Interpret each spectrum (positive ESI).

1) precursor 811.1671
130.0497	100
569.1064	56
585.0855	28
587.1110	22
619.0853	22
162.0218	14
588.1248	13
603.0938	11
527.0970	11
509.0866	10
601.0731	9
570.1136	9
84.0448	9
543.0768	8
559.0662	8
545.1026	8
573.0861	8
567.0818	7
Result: Small ions: 130.0497 C5H8NO3+, 84.0448 C4H6NO+. Formula: undetermined. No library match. RT 3878 s.

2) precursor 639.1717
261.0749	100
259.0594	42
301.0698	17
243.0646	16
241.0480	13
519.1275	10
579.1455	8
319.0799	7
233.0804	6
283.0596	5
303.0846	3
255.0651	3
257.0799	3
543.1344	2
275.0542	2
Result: Ranked ion formulas (unconfirmed): C32H31O14+ (score 0.65, explains 95%). If right, neutral C32H30O14, [M+H]+. Assuming C32H31O14+: main product ions: 579.1455 C30H27O12+, 519.1275 C28H23O10+, 319.0799 C16H15O7+, 301.0698 C16H13O6+, 283.0596 C16H11O5+, 261.0749 C14H13O5+, 259.0594 C14H11O5+, 243.0646 C14H11O4+, 241.0480 C14H9O4+, 233.0804 C13H13O4+. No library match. RT 3884 s.

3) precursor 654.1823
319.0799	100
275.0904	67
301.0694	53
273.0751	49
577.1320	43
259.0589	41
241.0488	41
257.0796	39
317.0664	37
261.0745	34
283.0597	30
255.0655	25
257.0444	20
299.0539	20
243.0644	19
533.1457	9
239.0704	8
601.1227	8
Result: Ion formula probably C32H32NO14+. RT 3930 s.
Fragment ions: 239.0704 = C15H11O3+; 241.0488 = C14H9O4+; 243.0644 = C14H11O4+; 255.0655 = C15H11O4+; 257.0444 = C14H9O5+; 257.0796 = C15H13O4+; 259.0589 = C14H11O5+; 261.0745 = C14H13O5+; 273.0751 = C15H13O5+; 275.0904 = C15H15O5+; 283.0597 = C16H11O5+; 299.0539 = C16H11O6+; 301.0694 = C16H13O6+; 317.0664 = C16H13O7+; 319.0799 = C16H15O7+; 533.1457 = C29H25O10+; 577.1320 = C30H25O12+ (C2H7NO2 lost)

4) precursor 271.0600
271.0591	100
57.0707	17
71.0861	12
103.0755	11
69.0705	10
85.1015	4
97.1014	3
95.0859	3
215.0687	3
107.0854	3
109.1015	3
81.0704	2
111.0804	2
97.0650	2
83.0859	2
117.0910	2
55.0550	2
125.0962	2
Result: Small ions: 117.0910 C6H13O2+, 103.0755 C5H11O2+, 97.0650 C6H9O+, 85.1015 C6H13+, 83.0859 C6H11+, 81.0704 C6H9+, 71.0861 C5H11+, 69.0705 C5H9+, 57.0707 C4H9+, 55.0550 C4H7+. Formula: undetermined. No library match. RT 3944 s.

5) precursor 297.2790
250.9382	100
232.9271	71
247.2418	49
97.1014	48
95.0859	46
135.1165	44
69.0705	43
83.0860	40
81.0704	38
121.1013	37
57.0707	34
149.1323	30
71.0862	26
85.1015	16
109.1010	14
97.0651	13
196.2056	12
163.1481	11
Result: Ion formula C19H37O2+; adduct and structure open. RT 3952 s.
Fragment ions: 57.0707 = C4H9+; 69.0705 = C5H9+; 71.0862 = C5H11+; 81.0704 = C6H9+; 83.0860 = C6H11+; 85.1015 = C6H13+; 95.0859 = C7H11+; 97.0651 = C6H9O+; 97.1014 = C7H13+; 109.1010 = C8H13+; 121.1013 = C9H13+; 135.1165 = C10H15+; 149.1323 = C11H17+; 163.1481 = C12H19+; 247.2418 = C18H31+ (CH6O2 lost)

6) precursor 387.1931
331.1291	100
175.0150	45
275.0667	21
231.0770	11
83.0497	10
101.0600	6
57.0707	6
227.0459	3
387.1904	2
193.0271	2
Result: Ion formula probably C21H27N2O5+. RT 3956 s.
Fragment ions: 57.0707 = C4H9+; 83.0497 = C5H7O+; 101.0600 = C5H9O2+; 231.0770 = C12H11N2O3+; 275.0667 = C13H11N2O5+; 331.1291 = C17H19N2O5+ (C4H8 lost); 387.1904 = C21H27N2O5+ precursor

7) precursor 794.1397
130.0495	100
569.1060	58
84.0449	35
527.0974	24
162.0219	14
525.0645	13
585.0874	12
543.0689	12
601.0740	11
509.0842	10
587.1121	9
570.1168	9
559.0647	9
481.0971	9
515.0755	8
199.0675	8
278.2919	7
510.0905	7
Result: Small ions: 130.0495 C5H8NO3+, 84.0449 C4H6NO+. Formula: undetermined. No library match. RT 3878 s.

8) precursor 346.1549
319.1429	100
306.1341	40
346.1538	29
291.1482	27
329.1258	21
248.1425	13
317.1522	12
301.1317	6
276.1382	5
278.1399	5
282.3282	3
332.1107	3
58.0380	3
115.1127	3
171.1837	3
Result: C21H20N3O2+; most likely C21H19N3O2 as [M+H]+. No structure assigned. RT 3893 s.
Fragment ions: 248.1425 = C18H18N+ (C3H2N2O2 lost); 276.1382 = C19H18NO+ (C2H2N2O lost); 291.1482 = C19H19N2O+ (C2HNO lost); 301.1317 = C20H17N2O+ (CH3NO lost); 306.1341 = C19H18N2O2+•; 317.1522 = C20H19N3O+•; 319.1429 = C20H19N2O2+ (HCN lost); 346.1538 = C21H20N3O2+ precursor

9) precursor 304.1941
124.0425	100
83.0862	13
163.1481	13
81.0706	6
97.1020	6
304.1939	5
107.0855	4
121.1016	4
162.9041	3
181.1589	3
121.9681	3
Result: C15H30NO3S+; most likely C15H29NO3S as [M+H]+. No structure assigned. RT 3880 s.
Fragment ions: 81.0706 = C6H9+; 83.0862 = C6H11+; 97.1020 = C7H13+; 107.0855 = C8H11+; 124.0425 = C3H10NO2S+; 163.1481 = C12H19+; 304.1939 = C15H30NO3S+ precursor

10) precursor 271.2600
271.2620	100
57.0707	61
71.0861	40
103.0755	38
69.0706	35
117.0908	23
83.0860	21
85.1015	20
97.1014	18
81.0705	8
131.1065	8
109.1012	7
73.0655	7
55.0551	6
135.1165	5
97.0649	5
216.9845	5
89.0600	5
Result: Small ions: 71.0861 C5H11+, 69.0706 C5H9+. Formula: undetermined. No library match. RT 3947 s.

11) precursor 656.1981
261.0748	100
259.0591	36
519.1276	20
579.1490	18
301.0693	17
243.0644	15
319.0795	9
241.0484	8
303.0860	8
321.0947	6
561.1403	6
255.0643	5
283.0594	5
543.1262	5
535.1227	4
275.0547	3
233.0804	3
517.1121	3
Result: Ion formula probably C32H34NO14+. RT 3887 s.
Fragment ions: 241.0484 = C14H9O4+; 243.0644 = C14H11O4+; 255.0643 = C15H11O4+; 259.0591 = C14H11O5+; 261.0748 = C14H13O5+; 283.0594 = C16H11O5+; 301.0693 = C16H13O6+; 303.0860 = C16H15O6+; 319.0795 = C16H15O7+; 321.0947 = C16H17O7+; 519.1276 = C28H23O10+; 535.1227 = C28H23O11+; 543.1262 = C30H23O10+; 561.1403 = C30H25O11+ (C2H9NO3 lost); 579.1490 = C30H27O12+ (C2H7NO2 lost)

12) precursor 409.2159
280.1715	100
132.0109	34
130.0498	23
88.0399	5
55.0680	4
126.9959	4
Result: Ion formula probably C21H33N2O4S+. RT 3840 s.
Fragment ions: 88.0399 = C3H6NO2+; 126.9959 = C4H3N2OS+; 130.0498 = C5H8NO3+; 132.0109 = C4H6NO2S+; 280.1715 = C16H26NOS+

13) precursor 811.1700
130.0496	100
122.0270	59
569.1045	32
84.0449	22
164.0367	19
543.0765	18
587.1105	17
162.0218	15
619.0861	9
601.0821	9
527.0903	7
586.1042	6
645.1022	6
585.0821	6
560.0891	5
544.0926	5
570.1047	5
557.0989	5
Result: Small ions: 130.0496 C5H8NO3+, 84.0449 C4H6NO+. Formula: undetermined. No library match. RT 3829 s.

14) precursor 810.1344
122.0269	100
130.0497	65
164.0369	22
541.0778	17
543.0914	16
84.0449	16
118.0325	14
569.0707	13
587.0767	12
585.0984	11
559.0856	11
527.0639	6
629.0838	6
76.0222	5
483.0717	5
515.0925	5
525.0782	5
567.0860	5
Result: Small ions: 130.0497 C5H8NO3+, 84.0449 C4H6NO+. Formula: undetermined. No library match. RT 3830 s.

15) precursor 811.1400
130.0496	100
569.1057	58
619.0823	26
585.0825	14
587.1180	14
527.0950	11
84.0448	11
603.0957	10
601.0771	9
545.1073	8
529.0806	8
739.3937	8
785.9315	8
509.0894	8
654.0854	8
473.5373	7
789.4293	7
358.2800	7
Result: Small ions: 130.0496 C5H8NO3+, 84.0448 C4H6NO+. Formula: undetermined. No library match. RT 3872 s.

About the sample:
Species: Streptomyces coelicolor
Instrument: Diones UltiMate 3000
Preparation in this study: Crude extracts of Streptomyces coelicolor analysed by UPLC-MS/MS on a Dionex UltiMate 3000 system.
Project: Streptomyces data August 2019
Keywords: Streptomyces
Accession: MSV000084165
